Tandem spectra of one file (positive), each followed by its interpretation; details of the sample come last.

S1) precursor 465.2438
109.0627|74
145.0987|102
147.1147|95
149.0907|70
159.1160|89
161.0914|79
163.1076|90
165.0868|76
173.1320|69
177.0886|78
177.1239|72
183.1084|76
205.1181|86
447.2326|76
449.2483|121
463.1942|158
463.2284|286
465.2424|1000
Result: Precursor loses H2O to 447.2326. Small ions: 173.1320 C13H17+, 163.1076 C6H15N2O3+, 161.0914 C6H13N2O3+, 159.1160 C12H15+. RT = 221 s

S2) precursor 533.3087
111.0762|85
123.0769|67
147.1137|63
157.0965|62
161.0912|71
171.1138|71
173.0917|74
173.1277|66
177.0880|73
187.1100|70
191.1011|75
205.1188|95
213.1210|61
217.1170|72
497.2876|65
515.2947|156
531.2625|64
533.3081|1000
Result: Tentative composition C28H46NaO8+. RT = 221 s

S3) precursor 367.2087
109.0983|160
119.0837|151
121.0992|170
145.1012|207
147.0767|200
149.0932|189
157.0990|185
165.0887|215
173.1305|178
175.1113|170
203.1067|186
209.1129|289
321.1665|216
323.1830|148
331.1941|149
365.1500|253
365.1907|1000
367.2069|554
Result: Precursor loses C2H6O to 321.1665. RT = 222 s

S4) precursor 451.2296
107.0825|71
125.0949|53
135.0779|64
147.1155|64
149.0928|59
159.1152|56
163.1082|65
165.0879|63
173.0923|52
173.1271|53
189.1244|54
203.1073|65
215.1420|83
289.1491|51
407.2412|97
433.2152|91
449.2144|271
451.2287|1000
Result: Tentative composition C22H36NaO8+. (p = 0.81). RT = 225 s.
Peak formulas, by exact mass: 135.0779: C7H12NaO+ | 149.0928: C8H14NaO+ | 165.0879: C8H14NaO2+ | 189.1244: C11H18NaO+ | 203.1073: C13H15O2+ | 215.1420: C15H19O+ | 407.2412: C21H36NaO6+ (loss of CO2) | 451.2287: C22H36NaO8+ precursor

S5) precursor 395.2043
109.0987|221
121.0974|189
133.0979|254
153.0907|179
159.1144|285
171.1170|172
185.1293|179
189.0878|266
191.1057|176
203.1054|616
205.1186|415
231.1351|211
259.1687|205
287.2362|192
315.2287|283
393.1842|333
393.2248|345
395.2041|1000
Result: Tentative composition C21H31O7+. This scan alone may not settle the call. Some main peaks are unassigned, so the spectrum may be mixed. RT = 226 s

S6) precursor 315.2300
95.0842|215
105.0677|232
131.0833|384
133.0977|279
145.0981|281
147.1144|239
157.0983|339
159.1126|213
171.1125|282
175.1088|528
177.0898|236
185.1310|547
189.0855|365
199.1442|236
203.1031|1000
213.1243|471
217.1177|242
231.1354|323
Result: Ion formula C21H31O2+; adduct and structure open. This scan alone may not settle the call. Some main peaks are unassigned, so the spectrum may be mixed. RT = 227 s

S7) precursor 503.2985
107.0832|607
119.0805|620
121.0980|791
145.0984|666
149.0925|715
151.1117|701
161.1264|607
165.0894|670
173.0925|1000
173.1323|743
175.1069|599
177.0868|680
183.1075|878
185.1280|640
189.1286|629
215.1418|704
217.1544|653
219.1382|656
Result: Ion formula C29H43O7+; adduct and structure open. This scan alone may not settle the call. Some main peaks are unassigned, so the spectrum may be mixed. RT = 230 s

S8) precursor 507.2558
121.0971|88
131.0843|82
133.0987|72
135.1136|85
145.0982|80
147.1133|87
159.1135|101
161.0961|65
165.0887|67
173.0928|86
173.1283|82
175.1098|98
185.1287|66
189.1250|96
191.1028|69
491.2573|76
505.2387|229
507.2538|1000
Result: Tentative composition C25H40NaO9+. This scan alone may not settle the call. (p = 0.81). RT = 231 s.
Peak formulas, by exact mass: 161.0961: C11H13O+ | 165.0887: C8H14NaO2+ | 173.0928: C10H14NaO+ | 175.1098: C10H16NaO+ | 189.1250: C11H18NaO+ | 507.2538: C25H40NaO9+ precursor

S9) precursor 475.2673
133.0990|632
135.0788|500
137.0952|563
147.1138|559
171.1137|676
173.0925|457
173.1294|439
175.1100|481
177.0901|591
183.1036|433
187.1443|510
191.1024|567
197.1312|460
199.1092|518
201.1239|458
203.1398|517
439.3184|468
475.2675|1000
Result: Tentative composition C27H39O7+. This scan alone may not settle the call. Some main peaks are unassigned, so the spectrum may be mixed. RT = 233 s

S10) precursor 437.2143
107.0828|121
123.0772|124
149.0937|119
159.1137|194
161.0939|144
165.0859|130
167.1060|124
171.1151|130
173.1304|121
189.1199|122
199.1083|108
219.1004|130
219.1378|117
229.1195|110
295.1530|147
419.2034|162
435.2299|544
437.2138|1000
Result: Tentative composition C21H34NaO8+. (p = 0.79). RT = 233 s.
Peak formulas, by exact mass: 123.0772: C6H12NaO+ | 149.0937: C8H14NaO+ | 161.0939: C9H14NaO+ | 167.1060: C10H15O2+ | 199.1083: C12H16NaO+ | 219.1004: C13H15O3+ | 219.1378: C14H19O2+ | 229.1195: C13H18NaO2+ | 295.1530: C16H23O5+ | 419.2034: C21H32NaO7+ (loss of H2O) | 437.2138: C21H34NaO8+ precursor

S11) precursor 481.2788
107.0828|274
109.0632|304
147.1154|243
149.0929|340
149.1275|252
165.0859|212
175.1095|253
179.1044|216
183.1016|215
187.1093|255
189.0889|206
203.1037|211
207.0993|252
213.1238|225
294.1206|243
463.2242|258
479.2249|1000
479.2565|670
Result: Small ions: 149.1275 C6H17N2O2+. RT = 234 s

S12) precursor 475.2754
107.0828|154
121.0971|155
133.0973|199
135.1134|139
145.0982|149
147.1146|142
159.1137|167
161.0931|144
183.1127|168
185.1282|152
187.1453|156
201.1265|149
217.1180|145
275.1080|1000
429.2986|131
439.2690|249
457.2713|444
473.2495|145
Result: No annotation. RT = 235 s

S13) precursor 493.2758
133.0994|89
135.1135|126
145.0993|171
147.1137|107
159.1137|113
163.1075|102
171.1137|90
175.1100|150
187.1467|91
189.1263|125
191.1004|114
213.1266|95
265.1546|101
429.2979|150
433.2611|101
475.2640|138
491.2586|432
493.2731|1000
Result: Precursor loses H2O to 475.2640. Small ions: 163.1075 C6H15N2O3+. RT = 238 s

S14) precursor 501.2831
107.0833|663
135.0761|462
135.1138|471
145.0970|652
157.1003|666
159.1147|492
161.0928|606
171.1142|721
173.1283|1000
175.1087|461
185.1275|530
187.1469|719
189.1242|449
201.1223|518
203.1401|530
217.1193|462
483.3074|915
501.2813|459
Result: Tentative composition C29H41O7+. This scan alone may not settle the call. Some main peaks are unassigned, so the spectrum may be mixed. RT = 238 s

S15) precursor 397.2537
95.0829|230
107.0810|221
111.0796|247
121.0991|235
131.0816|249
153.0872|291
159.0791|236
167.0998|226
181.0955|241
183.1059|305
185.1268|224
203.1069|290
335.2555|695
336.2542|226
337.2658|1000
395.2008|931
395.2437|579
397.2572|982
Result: Small ions: 131.0816 C5H11N2O2+, 107.0810 C3H11N2O2+. RT = 239 s

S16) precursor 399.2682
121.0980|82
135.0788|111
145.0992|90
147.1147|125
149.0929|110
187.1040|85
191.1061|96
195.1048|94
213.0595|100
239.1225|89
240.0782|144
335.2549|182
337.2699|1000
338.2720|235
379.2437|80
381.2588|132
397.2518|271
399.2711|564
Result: Precursor loses H2O to 381.2588. RT = 239 s

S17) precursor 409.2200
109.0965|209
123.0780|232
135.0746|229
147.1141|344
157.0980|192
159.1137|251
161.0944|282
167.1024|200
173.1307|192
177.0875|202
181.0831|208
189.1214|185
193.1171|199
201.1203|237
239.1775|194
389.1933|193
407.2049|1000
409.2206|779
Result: Tentative composition C22H33O7+. This scan alone may not settle the call. Some main peaks are unassigned, so the spectrum may be mixed. RT = 241 s

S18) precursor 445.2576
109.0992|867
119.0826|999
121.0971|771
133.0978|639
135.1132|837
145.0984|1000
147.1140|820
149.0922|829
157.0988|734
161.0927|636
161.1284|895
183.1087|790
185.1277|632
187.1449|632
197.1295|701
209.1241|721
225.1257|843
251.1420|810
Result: Tentative composition C26H37O6+. Some main peaks are unassigned, so the spectrum may be mixed. RT = 245 s

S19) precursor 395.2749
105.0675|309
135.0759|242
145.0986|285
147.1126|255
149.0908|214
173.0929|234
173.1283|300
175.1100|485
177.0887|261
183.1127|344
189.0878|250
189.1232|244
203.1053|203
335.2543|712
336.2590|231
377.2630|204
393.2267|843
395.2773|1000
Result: Tentative composition C21H40NaO5+. Another ion of the same compound would help confirm this. RT = 245 s

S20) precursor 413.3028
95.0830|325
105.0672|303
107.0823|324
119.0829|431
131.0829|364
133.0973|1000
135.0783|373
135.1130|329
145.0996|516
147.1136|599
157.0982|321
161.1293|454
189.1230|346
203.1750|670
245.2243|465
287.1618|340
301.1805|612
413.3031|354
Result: Ion formula C27H41O3+; adduct and structure open. This scan alone may not settle the call. Some main peaks are unassigned, so the spectrum may be mixed. RT = 249 s

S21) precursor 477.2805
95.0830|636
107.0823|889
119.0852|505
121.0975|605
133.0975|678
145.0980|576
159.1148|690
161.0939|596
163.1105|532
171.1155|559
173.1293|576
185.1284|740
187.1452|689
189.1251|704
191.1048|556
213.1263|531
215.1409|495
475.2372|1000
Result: Tentative composition C25H42NaO7+. This scan alone may not settle the call. (p = 0.75). RT = 251 s.
Peak formulas, by exact mass: 119.0852: C9H11+ | 161.0939: C9H14NaO+ | 189.1251: C11H18NaO+ | 191.1048: C10H16NaO2+ | 213.1263: C15H17O+ | 215.1409: C13H20NaO+

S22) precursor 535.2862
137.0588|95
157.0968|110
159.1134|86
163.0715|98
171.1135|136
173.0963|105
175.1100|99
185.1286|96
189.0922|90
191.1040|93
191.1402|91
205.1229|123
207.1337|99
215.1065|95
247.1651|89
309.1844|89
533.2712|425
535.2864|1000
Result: Tentative composition C29H43O9+. This scan alone may not settle the call. RT = 251 s

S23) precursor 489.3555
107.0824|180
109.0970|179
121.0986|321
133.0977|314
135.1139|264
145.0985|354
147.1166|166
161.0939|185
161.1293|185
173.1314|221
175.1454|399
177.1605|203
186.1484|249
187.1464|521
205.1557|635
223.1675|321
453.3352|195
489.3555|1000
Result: Ion formula C30H49O5+; adduct and structure open. This scan alone may not settle the call. Some main peaks are unassigned, so the spectrum may be mixed. RT = 252 s

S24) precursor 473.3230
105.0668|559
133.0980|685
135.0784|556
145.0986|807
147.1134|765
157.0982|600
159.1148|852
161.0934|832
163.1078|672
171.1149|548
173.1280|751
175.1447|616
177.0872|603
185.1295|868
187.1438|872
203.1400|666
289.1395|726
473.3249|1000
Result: Tentative composition C29H45O5+. This scan alone may not settle the call. Some main peaks are unassigned, so the spectrum may be mixed. RT = 252 s

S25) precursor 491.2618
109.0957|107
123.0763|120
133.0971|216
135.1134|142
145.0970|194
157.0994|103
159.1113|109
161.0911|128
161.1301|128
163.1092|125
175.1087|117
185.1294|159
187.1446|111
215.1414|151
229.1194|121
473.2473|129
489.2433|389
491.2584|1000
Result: Small ions: 161.0911 C6H13N2O3+. RT = 253 s

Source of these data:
Source: Atta texana
MS platform: maXis
Material: fungus garden
Setting: fungus garden layer D
Extract: dichloromethane-methanol (2:1)
Method: C18 reversed phase LC, maXis Q-TOF, ESI positive
Title: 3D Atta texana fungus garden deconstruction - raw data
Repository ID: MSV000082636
